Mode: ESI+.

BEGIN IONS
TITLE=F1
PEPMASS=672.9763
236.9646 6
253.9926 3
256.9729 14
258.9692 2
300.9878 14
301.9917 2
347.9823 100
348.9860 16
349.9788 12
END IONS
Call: Reads as inorganic or metal-containing ion. (p = 0.80). Observed at 318 s.

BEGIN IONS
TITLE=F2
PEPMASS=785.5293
176.9918 5 C3H7NaO5P+
195.0022 100 C3H9NaO6P+
785.5284 37 precursor
END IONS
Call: Best ion formula, uncertain: C41H79NaO10P+. Observed at 1228 s.

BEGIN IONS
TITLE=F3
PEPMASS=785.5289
176.9919 4
195.0029 100 C3H9NaO6P+
785.5298 39 precursor
END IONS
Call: Best ion formula, uncertain: C41H79NaO10P+. Observed at 1176 s.

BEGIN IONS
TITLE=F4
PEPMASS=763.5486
239.2376 3
313.2729 4 C19H37O3+
393.3338 100 C25H45O3+
394.3371 21
591.5350 36 C38H71O4+
592.5391 19
END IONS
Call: Likely formula C41H79O10P ([M+H]+, ion C41H80O10P+). (p = 0.81). Observed at 1133 s.

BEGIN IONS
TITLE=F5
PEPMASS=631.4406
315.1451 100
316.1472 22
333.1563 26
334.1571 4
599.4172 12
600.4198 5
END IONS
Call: Neutral losses: CH4O to 599.4172. Formula candidates: C34H63O10+ (100% of fragment height). Observed at 966 s.

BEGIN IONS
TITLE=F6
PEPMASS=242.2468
88.0759 11 C4H10NO+
102.0905 5 C5H12NO+
120.0803 7
242.2472 100 precursor
END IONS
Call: Likely formula C15H31NO ([M+H]+, ion C15H32NO+). (p = 0.85). Observed at 822 s.
Possible structures for C15H31NO [M+H]+ (probability): N-tridecylacetamide, CCCCCCCCCCCCCNC(C)=O, p=33%; 4-undecylmorpholine, CCCCCCCCCCCN1CCOCC1, p=11%; N-(9-methyldecyl)butanamide, CCCC(=O)NCCCCCCCCC(C)C, p=7%; something else, p=49%

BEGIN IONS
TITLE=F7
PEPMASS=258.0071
181.0009 6
182.0086 7 C8H8NS2+ loss of C2H4OS
196.9959 3
208.9975 7
210.0041 100 C9H8NOS2+ loss of CH4S
211.0079 14
211.9992 7
242.9843 15
243.9899 3
258.0072 100 precursor
END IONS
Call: Best ion formula, uncertain: C10H12NOS3+. (p = 0.54). Observed at 516 s.
Possible structures for C10H11NOS3 [M+H]+ (probability): CSc1cc(O)c(SC)c2sc(C)nc12 (in silico), p=13%; something else, p=87%

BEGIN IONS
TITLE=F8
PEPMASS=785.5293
195.0029 100 C3H9NaO6P+
591.5323 5
785.5300 40 precursor
END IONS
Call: Best ion formula, uncertain: C41H79NaO10P+. Observed at 1104 s.

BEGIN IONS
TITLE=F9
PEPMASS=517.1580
181.0857 78 C10H13O3+
182.0891 7
200.0717 2
201.0790 2
232.0975 13 C13H14NO3+
233.1011 2
254.0422 12
269.0473 4
302.0288 14
303.0329 2
317.0524 100
318.0546 16
319.0490 7 C13H11N4O4S+
485.1319 3
517.1571 69 precursor
END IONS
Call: Likely formula C24H28N4O5S2 ([M+H]+, ion C24H29N4O5S2+). (p = 0.70). Observed at 451 s.

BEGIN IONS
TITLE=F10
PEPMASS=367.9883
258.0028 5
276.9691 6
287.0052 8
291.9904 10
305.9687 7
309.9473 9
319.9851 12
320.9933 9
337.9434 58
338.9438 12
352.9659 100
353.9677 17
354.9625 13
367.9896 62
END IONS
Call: Neutral losses: CH4S to 319.9851. Formula candidates: C14H10NO7S2+ (78% of fragment height). Observed at 729 s.

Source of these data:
Species: Burkholderia
Acquired on: impact
Preparation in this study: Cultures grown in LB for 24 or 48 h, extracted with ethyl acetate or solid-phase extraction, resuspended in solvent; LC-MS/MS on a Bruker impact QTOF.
Time: 48 h
Extract: ethyl acetate
Medium: LB
Strain: Burkholderia cenocepacia J2315
Project: Burkholderia trimethoprim LB
